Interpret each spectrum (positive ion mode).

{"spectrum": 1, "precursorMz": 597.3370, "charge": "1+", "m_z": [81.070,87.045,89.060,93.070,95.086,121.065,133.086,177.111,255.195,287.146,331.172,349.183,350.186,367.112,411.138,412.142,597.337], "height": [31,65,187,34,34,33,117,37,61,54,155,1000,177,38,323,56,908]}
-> Fragments with one fitting formula: 89.060 C4H9O2+, 87.045 C4H7O2+. Often a marker: 89.060 (polyethylene glycol unit); isomers are possible. tR 277 s.

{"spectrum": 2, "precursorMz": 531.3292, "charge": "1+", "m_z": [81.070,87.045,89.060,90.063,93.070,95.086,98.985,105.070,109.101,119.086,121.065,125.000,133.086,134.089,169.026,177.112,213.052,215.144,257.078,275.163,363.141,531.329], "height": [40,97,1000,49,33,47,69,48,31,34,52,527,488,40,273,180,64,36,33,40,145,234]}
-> Fragments with one fitting formula: 89.060 C4H9O2+, 87.045 C4H7O2+. Often a marker: 89.060 (polyethylene glycol unit); isomers are possible. Formula candidates: C29H48NaO7+, score 0.19. tR 278 s.

{"spectrum": 3, "precursorMz": 443.2766, "charge": "1+", "m_z": [81.070,84.045,89.060,93.070,95.086,98.985,102.055,105.070,119.086,125.000,130.050,133.086,133.103,143.085,145.101,147.117,148.060,169.026,177.112,185.132,203.143,275.089], "height": [99,113,1000,88,124,120,115,134,87,353,150,354,90,89,83,92,187,177,180,134,126,368], "label": ["C6H9+","","","C7H9+","C7H11+","","","C8H9+","C9H11+","","","","","C11H11+","C11H13+","C11H15+","","C9H6NaO2+","","C14H17+","C14H19O+","C13H16NaO5+"]}
-> Best ion formula, uncertain: C25H40NaO5+. This spectrum alone may not be enough to confirm it. tR 278 s.

{"spectrum": 4, "precursorMz": 369.2600, "charge": "1+", "m_z": [79.055,81.070,83.086,91.055,93.070,95.086,99.081,105.070,107.086,109.101,119.086,121.101,133.101,135.117,147.117,151.112,173.117,229.143,277.216,278.219,351.253,369.264], "height": [344,742,324,255,558,598,289,356,459,680,297,397,300,336,278,386,253,403,1000,249,358,257], "label": ["C6H7+","C6H9+","C6H11+","C7H7+","C7H9+","C7H11+","C6H11O+","C8H9+","C8H11+","C8H13+","C9H11+","C9H13+","","C10H15+","C11H15+","C10H15O+","C9H17O3+","C12H21O4+","C18H29O2+ (loss of C3H8O3)","","C21H35O4+ (loss of H2O)","C21H37O5+ (precursor)"]}
-> Best ion formula, uncertain: C21H37O5+. tR 278 s.

{"spectrum": 5, "precursorMz": 487.3018, "charge": "1+", "m_z": [81.070,87.045,89.060,90.063,93.070,95.086,98.985,105.070,121.065,121.101,125.000,133.086,134.089,145.101,147.117,169.026,177.112,187.148,213.052,247.169,319.115,487.302], "height": [58,66,1000,45,59,67,79,55,57,47,494,705,59,48,50,232,71,47,48,49,228,219], "label": ["C6H9+","C4H7O2+","C4H9O2+","","C7H9+","C7H11+","H4O4P+","C8H9+","C8H9O+","C9H13+","C2H6O4P+","","","C11H13+","C11H15+","C4H10O5P+","C8H17O4+","C14H19+","C6H14O6P+","C16H23O2+","C10H24O9P+","C22H48O9P+ (precursor)"]}
-> Tentatively CCCCCCCCCCCCOCCOCCOCCOCCOCCOP(=O)(O)O or a related isomer (C22H47O9P, [M+H]+). Class: Organic phosphoric acids and derivatives. A better scan would help confirm this. tR 279 s.
Possible structures for C22H47O9P [M+H]+ (probability): CCCCCCCCCCCCOCCOCCOCCOCCOCCOP(=O)(O)O 60% | other 40%

{"spectrum": 6, "precursorMz": 252.2316, "charge": "1+", "m_z": [81.070,83.086,93.070,95.086,97.101,100.076,107.086,109.101,114.091,119.086,121.101,123.117,133.101,135.117,137.132,147.117,151.148,161.132,217.195,218.198,235.205,252.232], "height": [824,354,220,1000,285,166,228,573,160,265,306,327,391,298,267,267,232,221,772,164,555,559], "label": ["C6H9+","C6H11+","C7H9+","C7H11+","C7H13+","C5H10NO+","C8H11+","C8H13+","C6H12NO+","C9H11+","C9H13+","C9H15+","","C10H15+","C10H17+","","C11H19+","","C16H25+ (loss of H2O + NH3)","","C16H27O+ (loss of NH3)","C16H30NO+ (precursor)"]}
-> A weak lead: FA 16:2 amide, C16H29NO, [M+H]+. tR 279 s.

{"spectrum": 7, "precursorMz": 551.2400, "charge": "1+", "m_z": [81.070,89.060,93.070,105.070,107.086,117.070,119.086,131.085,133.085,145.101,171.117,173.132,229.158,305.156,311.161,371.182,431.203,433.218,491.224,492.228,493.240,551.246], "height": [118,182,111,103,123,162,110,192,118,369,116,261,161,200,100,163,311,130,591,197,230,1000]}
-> Fragments with one fitting formula: 173.132 C13H17+, 171.117 C13H15+, 145.101 C11H13+, 131.085 C10H11+, 119.086 C9H11+, 117.070 C9H9+, 107.086 C8H11+, 105.070 C8H9+, 93.070 C7H9+, 89.060 C4H9O2+, 81.070 C6H9+. Often a marker: 89.060 (polyethylene glycol unit); isomers are possible. tR 280 s.

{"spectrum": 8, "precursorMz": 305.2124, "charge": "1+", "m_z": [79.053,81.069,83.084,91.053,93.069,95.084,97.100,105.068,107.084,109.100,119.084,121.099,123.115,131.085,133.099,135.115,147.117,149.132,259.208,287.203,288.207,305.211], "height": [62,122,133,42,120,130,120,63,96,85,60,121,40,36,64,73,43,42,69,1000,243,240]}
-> Best ion formula, uncertain: C19H29O3+. Another ion of the same compound would help confirm this. tR 282 s.

{"spectrum": 9, "precursorMz": 362.3043, "charge": "1+", "m_z": [81.070,83.086,93.070,95.086,97.102,105.070,109.101,135.117,246.221,274.216,275.220,292.227,293.230,362.305], "height": [27,14,12,27,10,8,17,9,9,154,36,270,64,1000], "label": ["C6H9+","C6H11+","C7H9+","C7H11+","","","C8H13+","","","C18H28NO+ (loss of C5H12O)","","C18H30NO2+ (loss of C5H10)","","C23H40NO2+ (precursor)"]}
-> Best ion formula, uncertain: C23H40NO2+. tR 282 s.

{"spectrum": 10, "precursorMz": 674.5030, "charge": "1+", "m_z": [79.055,81.034,81.070,83.050,89.060,91.055,93.070,95.050,95.086,97.065,99.081,105.070,115.076,117.091,118.094,131.086,133.086,175.133,176.136,233.174,291.216,447.346], "height": [78,103,53,65,84,60,42,56,40,37,51,50,110,1000,69,51,56,409,49,135,36,54], "label": ["C6H7+","C5H5O+","C6H9+","C5H7O+","C4H9O2+","C7H7+","C7H9+","C6H7O+","C7H11+","","C6H11O+","C8H9+","C6H11O2+","C6H13O2+","","C10H11+","","C9H19O3+","","C12H25O4+","",""]}
-> Tentatively PPG (11), CC(O)COC(C)COC(C)COC(C)COC(C)COC(C)COC(C)COC(C)COC(C)COC(C)COC(C)CO (C33H68O12, [M+NH4]+). A better scan would help confirm this. tR 283 s.
Possible structures for C33H68O12 [M+NH4]+ (probability): PPG (11), CC(O)COC(C)COC(C)COC(C)COC(C)COC(C)COC(C)COC(C)COC(C)COC(C)COC(C)CO 66% | other 34%

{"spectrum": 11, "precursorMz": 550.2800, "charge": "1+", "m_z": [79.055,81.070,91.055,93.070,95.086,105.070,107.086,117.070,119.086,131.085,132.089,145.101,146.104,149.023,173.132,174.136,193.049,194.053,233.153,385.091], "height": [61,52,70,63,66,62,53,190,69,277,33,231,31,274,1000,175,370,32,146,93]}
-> Fragments with one fitting formula: 173.132 C13H17+, 145.101 C11H13+, 131.085 C10H11+, 119.086 C9H11+, 117.070 C9H9+, 107.086 C8H11+, 105.070 C8H9+, 95.086 C7H11+, 93.070 C7H9+, 91.055 C7H7+, 81.070 C6H9+, 79.055 C6H7+. tR 283 s.

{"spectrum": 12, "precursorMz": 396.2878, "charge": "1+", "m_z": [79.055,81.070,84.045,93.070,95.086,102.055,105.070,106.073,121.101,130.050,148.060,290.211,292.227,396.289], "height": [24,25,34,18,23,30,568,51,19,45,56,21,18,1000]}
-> Fragments with one fitting formula: 130.050 C5H8NO3+, 105.070 C8H9+, 102.055 C4H8NO2+, 84.045 C4H6NO+. Formula candidates: C19H43NO5P+, score 0.48; C26H38NO2+, score 0.17. tR 284 s.

{"spectrum": 13, "precursorMz": 657.4800, "charge": "1+", "m_z": [79.055,81.034,81.070,83.050,89.060,91.055,93.070,95.050,95.086,97.065,99.081,105.070,107.086,115.076,117.091,118.094,131.087,133.086,175.133,233.174,343.131,447.346], "height": [114,139,101,83,141,81,76,70,90,72,66,78,53,151,1000,66,72,88,286,78,83,90], "label": ["C6H7+","C5H5O+","C6H9+","C5H7O+","C4H9O2+","C7H7+","C7H9+","C6H7O+","C7H11+","C6H9O+","C6H11O+","C8H9+","C8H11+","C6H11O2+","C6H13O2+","","","","C9H19O3+","C12H25O4+","",""]}
-> [M+H]+ of C33H68O12, probably PPG (11), CC(O)COC(C)COC(C)COC(C)COC(C)COC(C)COC(C)COC(C)COC(C)COC(C)COC(C)CO. tR 284 s.
Possible structures for C33H68O12 [M+H]+ (probability): PPG (11), CC(O)COC(C)COC(C)COC(C)COC(C)COC(C)COC(C)COC(C)COC(C)COC(C)COC(C)CO 78% | other 22%

{"spectrum": 14, "precursorMz": 595.1439, "charge": "1+", "m_z": [81.070,89.060,95.086,98.985,149.023,150.027,193.049,194.053,237.075,238.079,293.211,341.065,359.075,385.091,386.095,429.118,430.121,577.134,578.137], "height": [38,37,40,237,612,55,1000,118,462,68,46,63,34,354,94,146,41,253,103], "label": ["","","C7H11+","","C8H5O3+","","C10H9O4+","","C12H13O5+","","","C18H13O7+","","C20H17O8+","","C22H21O9+","","C30H25O12+ (loss of H2O)",""]}
-> Tentatively O=C(O)c1ccc(C(=O)OCCOC(=O)c2ccc(C(=O)OCCOC(=O)c3ccc(C(=O)OCCO)cc3)cc2)cc1 (C30H26O13, [M+H]+). tR 284 s.
Possible structures for C30H26O13 [M+H]+ (probability): O=C(O)c1ccc(C(=O)OCCOC(=O)c2ccc(C(=O)OCCOC(=O)c3ccc(C(=O)OCCO)cc3)cc2)cc1 59% | other 41%

{"spectrum": 15, "precursorMz": 555.2415, "charge": "1+", "m_z": [79.055,81.070,89.060,91.055,93.070,95.086,105.070,107.086,117.070,119.086,131.086,145.101,173.132,174.136,289.154,290.157,375.176,435.197,436.201,495.218,496.222,555.240], "height": [75,75,59,83,79,76,75,69,179,68,246,185,607,113,1000,161,88,178,57,386,117,689], "label": ["C6H7+","C6H9+","C4H9O2+","C7H7+","C7H9+","C7H11+","C8H9+","C8H11+","C9H9+","C9H11+","C10H11+","C11H13+","C13H17+","","","","","","","C23H36NaO10+ (loss of C2H4O2)","","C25H40NaO12+ (precursor)"]}
-> Best ion formula, uncertain: C25H40NaO12+. Another ion of the same compound would help confirm this. tR 285 s.

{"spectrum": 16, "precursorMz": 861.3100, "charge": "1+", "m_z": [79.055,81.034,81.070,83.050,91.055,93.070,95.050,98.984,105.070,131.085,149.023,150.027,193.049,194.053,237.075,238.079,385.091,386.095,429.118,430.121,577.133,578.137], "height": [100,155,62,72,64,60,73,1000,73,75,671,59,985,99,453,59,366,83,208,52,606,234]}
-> Fragments with one fitting formula: 131.085 C10H11+, 105.070 C8H9+, 95.050 C6H7O+, 93.070 C7H9+, 91.055 C7H7+, 83.050 C5H7O+, 81.070 C6H9+, 81.034 C5H5O+, 79.055 C6H7+. tR 285 s.

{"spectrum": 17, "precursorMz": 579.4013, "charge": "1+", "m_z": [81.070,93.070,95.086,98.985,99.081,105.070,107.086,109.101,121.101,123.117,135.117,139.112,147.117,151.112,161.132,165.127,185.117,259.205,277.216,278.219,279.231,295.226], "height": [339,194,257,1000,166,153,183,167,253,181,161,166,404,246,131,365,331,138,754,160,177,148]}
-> Fragments with one fitting formula: 161.132 C12H17+, 147.117 C11H15+, 135.117 C10H15+, 123.117 C9H15+, 121.101 C9H13+, 109.101 C8H13+, 107.086 C8H11+, 105.070 C8H9+, 99.081 C6H11O+, 95.086 C7H11+, 93.070 C7H9+, 81.070 C6H9+. Formula candidates: C30H60O8P+, score 0.41. tR 286 s.

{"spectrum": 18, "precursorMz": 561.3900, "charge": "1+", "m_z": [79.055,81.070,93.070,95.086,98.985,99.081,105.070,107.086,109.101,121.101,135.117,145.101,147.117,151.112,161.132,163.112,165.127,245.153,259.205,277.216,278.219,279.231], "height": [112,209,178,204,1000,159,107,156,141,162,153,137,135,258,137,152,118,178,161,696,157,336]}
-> Fragments with one fitting formula: 161.132 C12H17+, 147.117 C11H15+, 145.101 C11H13+, 135.117 C10H15+, 121.101 C9H13+, 109.101 C8H13+, 107.086 C8H11+, 105.070 C8H9+, 99.081 C6H11O+, 95.086 C7H11+, 93.070 C7H9+, 81.070 C6H9+, 79.055 C6H7+. Formula candidates: C30H58O7P+, score 0.49. tR 286 s.

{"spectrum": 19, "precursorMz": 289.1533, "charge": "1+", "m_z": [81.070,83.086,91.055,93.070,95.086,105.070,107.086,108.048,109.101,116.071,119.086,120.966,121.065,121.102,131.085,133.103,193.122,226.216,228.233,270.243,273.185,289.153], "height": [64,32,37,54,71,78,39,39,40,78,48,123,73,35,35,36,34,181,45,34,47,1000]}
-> Best ion formula, uncertain: C12H27NaO4P+. This spectrum alone may not be enough to confirm it. tR 286 s.

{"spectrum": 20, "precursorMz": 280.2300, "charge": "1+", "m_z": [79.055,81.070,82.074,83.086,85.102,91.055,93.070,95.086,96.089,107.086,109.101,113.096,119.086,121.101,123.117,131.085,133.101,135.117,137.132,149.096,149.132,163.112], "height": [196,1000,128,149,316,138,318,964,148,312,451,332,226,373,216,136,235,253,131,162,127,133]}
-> Fragments with one fitting formula: 79.055 C6H7+. tR 287 s.

{"spectrum": 21, "precursorMz": 471.2600, "charge": "1+", "m_z": [79.055,81.070,85.065,91.055,93.070,95.086,105.070,107.086,117.070,119.086,121.101,131.086,133.101,143.085,145.101,149.096,157.101,159.117,171.117,173.132,213.164,231.174], "height": [110,132,87,130,130,138,154,121,235,152,74,395,130,74,295,74,178,88,124,1000,182,207], "label": ["C6H7+","C6H9+","C5H9O+","C7H7+","C7H9+","C7H11+","C8H9+","C8H11+","C9H9+","C9H11+","C9H13+","C10H11+","","C11H11+","C11H13+","C10H13O+","C12H13+","C12H15+","C13H15+","C13H17+","C16H21+","C16H23O+"]}
-> Best ion formula, uncertain: C24H39O9+. tR 287 s.

{"spectrum": 22, "precursorMz": 387.1900, "charge": "1+", "m_z": [79.055,81.070,83.050,83.086,93.070,95.086,97.102,107.086,109.101,121.101,125.096,126.022,135.117,149.132,175.015,191.143,279.231,323.129,323.203,331.130,332.133,341.139], "height": [217,540,262,200,371,524,199,349,470,300,213,277,243,361,631,194,702,195,257,1000,217,240], "label": ["C6H7+","C6H9+","C5H7O+","C6H11+","C7H9+","C7H11+","C7H13+","C8H11+","C8H13+","C9H13+","C8H13O+","","C10H15+","C11H17+","","C13H19O+","","C20H19O4+ (loss of CH8N2O)","","C17H19N2O5+ (loss of C4H8)","","C20H21O5+ (loss of CH6N2)"]}
-> Best ion formula, uncertain: C21H27N2O5+. A better scan would help confirm this. tR 288 s.

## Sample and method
Organism: Homo sapiens
Instrument: Q Exactive
Preparation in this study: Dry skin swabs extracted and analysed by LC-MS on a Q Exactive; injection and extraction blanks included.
Study design: Skin swabs from the left hip of two human corpses were collected at multiple time points during a forensic decomposition study. The design follows days since placement and the transition before and after body rupture.
Run details: material: skin swab, left hip (dry swab); time: 16 days since placement; clinical group: post rupture
Dataset: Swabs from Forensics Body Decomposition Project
